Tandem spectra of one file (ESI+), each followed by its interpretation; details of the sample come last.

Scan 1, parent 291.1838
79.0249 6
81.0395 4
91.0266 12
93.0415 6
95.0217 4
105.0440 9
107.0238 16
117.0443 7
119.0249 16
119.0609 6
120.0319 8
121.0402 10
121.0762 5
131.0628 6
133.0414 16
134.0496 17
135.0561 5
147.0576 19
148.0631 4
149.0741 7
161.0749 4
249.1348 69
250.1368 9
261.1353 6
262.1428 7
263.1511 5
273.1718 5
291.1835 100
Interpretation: Low-mass fragments fit 121.0762 C7H9N2+, 117.0443 C7H5N2+, 105.0440 C6H5N2+. tR 4.9 min.

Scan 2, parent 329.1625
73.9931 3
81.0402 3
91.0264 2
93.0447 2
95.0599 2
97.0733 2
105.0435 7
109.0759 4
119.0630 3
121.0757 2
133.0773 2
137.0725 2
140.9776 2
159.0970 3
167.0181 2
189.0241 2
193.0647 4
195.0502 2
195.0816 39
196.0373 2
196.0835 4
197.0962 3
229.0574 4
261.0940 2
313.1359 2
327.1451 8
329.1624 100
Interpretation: Low-mass fragments fit 121.0757 C7H9N2+, 109.0759 C6H9N2+, 95.0599 C5H7N2+. tR 4.7 min.

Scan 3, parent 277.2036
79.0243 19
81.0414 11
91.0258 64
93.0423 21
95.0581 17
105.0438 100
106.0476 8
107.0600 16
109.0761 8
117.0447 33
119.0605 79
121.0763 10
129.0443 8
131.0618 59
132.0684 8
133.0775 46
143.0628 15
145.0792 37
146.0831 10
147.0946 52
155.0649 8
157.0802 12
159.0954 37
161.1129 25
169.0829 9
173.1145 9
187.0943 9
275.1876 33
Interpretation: Low-mass fragments fit 121.0763 C7H9N2+, 119.0605 C7H7N2+, 117.0447 C7H5N2+, 109.0761 C6H9N2+, 107.0600 C6H7N2+. tR 4.6 min.

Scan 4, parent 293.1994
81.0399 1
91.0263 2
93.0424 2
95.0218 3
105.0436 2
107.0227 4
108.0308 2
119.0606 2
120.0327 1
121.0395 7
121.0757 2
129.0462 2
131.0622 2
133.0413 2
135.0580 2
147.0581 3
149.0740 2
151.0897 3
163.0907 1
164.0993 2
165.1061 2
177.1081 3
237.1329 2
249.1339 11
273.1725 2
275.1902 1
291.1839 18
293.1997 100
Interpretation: Low-mass fragments fit 121.0757 C7H9N2+, 119.0606 C7H7N2+. tR 4.9 min.

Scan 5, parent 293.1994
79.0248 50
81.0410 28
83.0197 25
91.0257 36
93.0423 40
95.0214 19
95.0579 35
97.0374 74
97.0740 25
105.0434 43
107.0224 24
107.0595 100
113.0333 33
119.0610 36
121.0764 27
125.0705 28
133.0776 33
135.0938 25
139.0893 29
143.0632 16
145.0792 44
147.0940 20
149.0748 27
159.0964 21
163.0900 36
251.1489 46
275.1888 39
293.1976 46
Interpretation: Neutral losses: H2O to 275.1888. Low-mass fragments fit 121.0764 C7H9N2+. tR 5.0 min.

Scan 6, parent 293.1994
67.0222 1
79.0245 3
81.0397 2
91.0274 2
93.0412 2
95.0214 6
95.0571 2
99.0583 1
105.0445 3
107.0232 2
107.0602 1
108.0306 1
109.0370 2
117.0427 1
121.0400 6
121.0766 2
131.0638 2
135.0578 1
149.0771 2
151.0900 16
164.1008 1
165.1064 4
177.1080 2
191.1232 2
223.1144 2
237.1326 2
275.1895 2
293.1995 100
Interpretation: Low-mass fragments fit 107.0602 C6H7N2+, 105.0445 C6H5N2+. tR 4.8 min.

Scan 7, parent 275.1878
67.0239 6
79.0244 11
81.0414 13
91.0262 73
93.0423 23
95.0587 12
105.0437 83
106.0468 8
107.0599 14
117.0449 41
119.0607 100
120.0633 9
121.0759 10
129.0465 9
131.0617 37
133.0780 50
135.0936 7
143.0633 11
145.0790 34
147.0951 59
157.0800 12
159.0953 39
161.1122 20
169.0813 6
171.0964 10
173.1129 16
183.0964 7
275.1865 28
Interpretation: Low-mass fragments fit 121.0759 C7H9N2+, 119.0607 C7H7N2+, 117.0449 C7H5N2+, 107.0599 C6H7N2+. tR 4.6 min.

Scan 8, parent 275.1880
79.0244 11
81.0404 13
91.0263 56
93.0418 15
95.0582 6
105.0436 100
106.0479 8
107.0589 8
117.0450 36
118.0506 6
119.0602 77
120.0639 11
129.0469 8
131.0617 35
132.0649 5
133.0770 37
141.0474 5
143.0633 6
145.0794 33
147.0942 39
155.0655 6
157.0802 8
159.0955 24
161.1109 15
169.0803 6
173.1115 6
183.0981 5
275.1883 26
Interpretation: Low-mass fragments fit 119.0602 C7H7N2+, 117.0450 C7H5N2+. tR 4.7 min.

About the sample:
Species: Clavulina coralloides
MS platform: impact HD
Study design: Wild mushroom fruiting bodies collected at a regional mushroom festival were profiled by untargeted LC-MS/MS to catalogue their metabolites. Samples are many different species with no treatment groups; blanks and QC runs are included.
Material: mushroom fruiting body tissue
Setting: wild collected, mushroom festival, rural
Extract: methanol
Title: Mount Pisgah Mushrooms 2019 Samples
Tags: Mushrooms, Mount Pisgah
